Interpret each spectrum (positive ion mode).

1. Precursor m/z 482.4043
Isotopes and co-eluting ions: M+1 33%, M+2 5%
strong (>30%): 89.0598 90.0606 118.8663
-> Best ion formula, uncertain: C25H56NO7+. This scan alone may not settle the call. Much of the strong signal is not assigned to this ion. RT 5.5 min. Collision energy 50.

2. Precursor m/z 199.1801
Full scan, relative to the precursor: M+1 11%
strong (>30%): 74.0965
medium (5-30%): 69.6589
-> Ion C11H23N2O+, likely [M+H]+ of C11H22N2O; structure open. This scan alone may not settle the call. RT 5.5 min. Collision energy 50.
Chance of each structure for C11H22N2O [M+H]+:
- 3-cyclohexyl-1,1-diethylurea, CCN(CC)C(=O)NC1CCCCC1 35%
- something else 65%
Peaks:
- m/z 74.0965 C4H12N+ loss of C7H11NO

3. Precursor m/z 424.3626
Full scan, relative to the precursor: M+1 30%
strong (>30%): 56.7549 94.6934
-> Best ion formula, uncertain: C22H50NO6+. This scan alone may not settle the call. Much of the strong signal is not assigned to this ion. RT 5.5 min. Collision energy 50.

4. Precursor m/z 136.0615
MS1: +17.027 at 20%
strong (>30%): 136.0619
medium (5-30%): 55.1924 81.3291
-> Composition C5H6N5+; not identified further. This scan alone may not settle the call. RT 5.5 min. Collision energy 50.

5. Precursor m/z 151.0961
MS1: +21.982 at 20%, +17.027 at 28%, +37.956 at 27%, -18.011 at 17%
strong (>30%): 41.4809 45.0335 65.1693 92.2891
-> Composition C6H15O4+; not identified further. This scan alone may not settle the call. Much of the strong signal is not assigned to this ion. RT 5.5 min. Collision energy 50.

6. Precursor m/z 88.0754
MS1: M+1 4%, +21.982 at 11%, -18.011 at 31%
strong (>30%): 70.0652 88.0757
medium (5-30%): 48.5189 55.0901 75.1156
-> Composition C4H10NO+; not identified further. This scan alone may not settle the call. RT 5.5 min. Collision energy 50.

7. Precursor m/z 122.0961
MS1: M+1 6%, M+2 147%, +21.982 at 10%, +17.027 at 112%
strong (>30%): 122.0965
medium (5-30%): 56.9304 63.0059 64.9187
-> Composition C8H12N+; not identified further. This scan alone may not settle the call. RT 5.5 min. Collision energy 50.

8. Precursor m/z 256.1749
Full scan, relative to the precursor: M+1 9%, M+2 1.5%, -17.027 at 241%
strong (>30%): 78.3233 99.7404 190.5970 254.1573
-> Composition C10H26NO6+; not identified further. Another ion of the same compound would help confirm this. Much of the strong signal is not assigned to this ion. RT 5.5 min. Collision energy 50.

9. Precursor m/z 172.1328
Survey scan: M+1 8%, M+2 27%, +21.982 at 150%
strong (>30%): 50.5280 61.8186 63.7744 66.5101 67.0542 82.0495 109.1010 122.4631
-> Composition C9H18NO2+; not identified further. Much of the strong signal is not assigned to this ion. RT 5.5 min. Collision energy 50.

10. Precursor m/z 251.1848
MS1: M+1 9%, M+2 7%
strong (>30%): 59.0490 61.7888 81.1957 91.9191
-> Best ion formula, uncertain: C12H27O5+. This scan alone may not settle the call. Much of the strong signal is not assigned to this ion. RT 5.5 min. Collision energy 50.

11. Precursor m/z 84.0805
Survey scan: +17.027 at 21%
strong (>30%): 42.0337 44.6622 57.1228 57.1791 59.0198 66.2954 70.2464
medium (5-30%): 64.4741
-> Composition C5H10N+; not identified further. This scan alone may not settle the call. Much of the strong signal is not assigned to this ion. RT 5.5 min. Collision energy 50.

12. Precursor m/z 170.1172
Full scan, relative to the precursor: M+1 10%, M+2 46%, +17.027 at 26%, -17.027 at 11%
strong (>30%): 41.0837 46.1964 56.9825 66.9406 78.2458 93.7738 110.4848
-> Composition C9H16NO2+; not identified further. This scan alone may not settle the call. Much of the strong signal is not assigned to this ion. RT 5.5 min. Collision energy 50.

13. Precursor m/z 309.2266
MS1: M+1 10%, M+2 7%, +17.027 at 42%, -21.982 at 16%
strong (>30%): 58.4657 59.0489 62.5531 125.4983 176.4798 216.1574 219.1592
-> Best ion formula, uncertain: C15H33O6+. Much of the strong signal is not assigned to this ion. RT 5.5 min. Collision energy 50.

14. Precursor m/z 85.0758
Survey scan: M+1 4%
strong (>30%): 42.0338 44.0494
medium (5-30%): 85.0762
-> Composition C4H9N2+; not identified further. RT 5.5 min. Collision energy 50.
Peaks:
- m/z 85.0762 C4H9N2+ precursor
- m/z 44.0494 C2H6N+ loss of C2H3N
- m/z 42.0338 C2H4N+ loss of C2H5N

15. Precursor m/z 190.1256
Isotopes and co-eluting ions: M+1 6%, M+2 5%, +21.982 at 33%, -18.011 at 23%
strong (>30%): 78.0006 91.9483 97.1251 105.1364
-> Ion C9H20NOS+, likely [M+H]+ of C9H19NOS; structure open. Much of the strong signal is not assigned to this ion. RT 5.5 min. Collision energy 50.

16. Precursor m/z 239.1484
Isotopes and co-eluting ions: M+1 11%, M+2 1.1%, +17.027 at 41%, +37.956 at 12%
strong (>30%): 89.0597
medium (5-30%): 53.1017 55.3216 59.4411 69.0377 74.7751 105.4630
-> Composition C10H23O6+; not identified further. This scan alone may not settle the call. Much of the strong signal is not assigned to this ion. RT 5.5 min. Collision energy 50.

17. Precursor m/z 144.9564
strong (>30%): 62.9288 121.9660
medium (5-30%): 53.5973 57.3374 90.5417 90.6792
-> Reads as inorganic or metal-containing ion. This scan alone may not settle the call. The spectrum may be mixed. RT 5.5 min. Collision energy 50.

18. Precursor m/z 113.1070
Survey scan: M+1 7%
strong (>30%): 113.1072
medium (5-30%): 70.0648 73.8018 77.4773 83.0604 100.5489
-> Composition C6H13N2+; not identified further. This scan alone may not settle the call. RT 5.5 min. Collision energy 50.

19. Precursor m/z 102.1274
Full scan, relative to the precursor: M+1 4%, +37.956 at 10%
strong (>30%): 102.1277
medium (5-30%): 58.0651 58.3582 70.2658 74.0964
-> Ion C6H16N+, likely [M+H]+ of C6H15N; structure open. Likely class: Organonitrogen compounds. RT 5.5 min. Collision energy 50.
Chance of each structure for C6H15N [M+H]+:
- Triethylamine, CCN(CC)CC 45%
- something else 55%
Peaks:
- m/z 102.1277 C6H16N+ precursor
- m/z 74.0964 C4H12N+ loss of C2H4
- m/z 58.0651 C3H8N+ loss of C3H8

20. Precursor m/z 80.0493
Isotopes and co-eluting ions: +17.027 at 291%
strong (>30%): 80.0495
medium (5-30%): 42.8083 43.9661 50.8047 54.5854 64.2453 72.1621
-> Composition C5H6N+; not identified further. Possibly formed in the source. Much of the strong signal is not assigned to this ion. RT 5.5 min. Collision energy 50.

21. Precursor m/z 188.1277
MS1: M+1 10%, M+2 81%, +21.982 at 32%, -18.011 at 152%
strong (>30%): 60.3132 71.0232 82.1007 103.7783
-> Best ion formula, uncertain: C9H18NO3+. Another ion of the same compound would help confirm this. Much of the strong signal is not assigned to this ion. RT 5.5 min. Collision energy 50.

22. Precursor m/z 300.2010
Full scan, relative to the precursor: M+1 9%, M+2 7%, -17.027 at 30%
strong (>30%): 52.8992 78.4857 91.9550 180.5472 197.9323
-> Composition C12H30NO7+; not identified further. This scan alone may not settle the call. Much of the strong signal is not assigned to this ion. RT 5.5 min. Collision energy 50.

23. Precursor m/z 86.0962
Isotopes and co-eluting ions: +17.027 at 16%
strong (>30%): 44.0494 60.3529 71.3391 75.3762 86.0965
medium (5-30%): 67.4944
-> Composition C5H12N+; not identified further. This scan alone may not settle the call. RT 5.5 min. Collision energy 50.

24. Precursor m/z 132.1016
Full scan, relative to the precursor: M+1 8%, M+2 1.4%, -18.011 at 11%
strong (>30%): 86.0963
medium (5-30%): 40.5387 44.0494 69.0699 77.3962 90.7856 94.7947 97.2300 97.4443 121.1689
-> [M+H]+ of C6H13NO2; probably Leucine, CC(C)CC(N)C(=O)O or a near isomer. Likely class: Carboxylic acids and derivatives. RT 5.5 min. Collision energy 50.
Chance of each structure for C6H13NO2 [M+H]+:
- Leucine, CC(C)CC(N)C(=O)O 82%
- something else 18%
Peaks:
- m/z 86.0963 C5H12N+ loss of CH2O2
- m/z 69.0699 C5H9+ loss of CH5NO2
- m/z 44.0494 C2H6N+ loss of C4H8O2

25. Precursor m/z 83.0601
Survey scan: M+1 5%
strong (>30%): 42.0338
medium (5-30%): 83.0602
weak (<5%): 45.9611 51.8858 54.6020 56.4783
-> Composition C4H7N2+; not identified further. This scan alone may not settle the call. RT 5.5 min. Collision energy 50.
Peaks:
- m/z 83.0602 C4H7N2+ precursor
- m/z 42.0338 C2H4N+ loss of C2H3N

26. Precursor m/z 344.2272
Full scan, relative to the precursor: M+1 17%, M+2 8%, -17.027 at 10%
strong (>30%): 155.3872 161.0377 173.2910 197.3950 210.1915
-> Best ion formula, uncertain: C14H34NO8+. This scan alone may not settle the call. Much of the strong signal is not assigned to this ion. RT 5.5 min. Collision energy 50.

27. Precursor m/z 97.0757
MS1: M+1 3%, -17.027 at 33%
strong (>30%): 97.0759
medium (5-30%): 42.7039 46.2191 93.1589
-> Composition C5H9N2+; not identified further. This scan alone may not settle the call. RT 5.5 min. Collision energy 50.

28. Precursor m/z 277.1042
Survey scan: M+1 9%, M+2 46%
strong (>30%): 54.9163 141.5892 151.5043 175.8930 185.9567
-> Best ion formula, uncertain: C10H22KO6+. Another ion of the same compound would help confirm this. Much of the strong signal is not assigned to this ion. RT 5.5 min. Collision energy 50.

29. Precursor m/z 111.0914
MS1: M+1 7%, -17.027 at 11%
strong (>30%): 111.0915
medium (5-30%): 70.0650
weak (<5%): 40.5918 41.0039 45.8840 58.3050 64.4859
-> Composition C6H11N2+; not identified further. This scan alone may not settle the call. RT 5.5 min. Collision energy 50.
Peaks:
- m/z 111.0915 C6H11N2+ precursor
- m/z 70.0650 C4H8N+ loss of C2H3N

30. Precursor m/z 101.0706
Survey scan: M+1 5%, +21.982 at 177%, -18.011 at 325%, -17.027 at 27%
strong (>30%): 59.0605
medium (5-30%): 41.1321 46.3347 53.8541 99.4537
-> Composition C4H9N2O+; not identified further. This scan alone may not settle the call. Much of the strong signal is not assigned to this ion. RT 5.5 min. Collision energy 50.

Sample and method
Acquired on: Thermo Orbitrap Exploris 240
Run details: run type: blank
Project: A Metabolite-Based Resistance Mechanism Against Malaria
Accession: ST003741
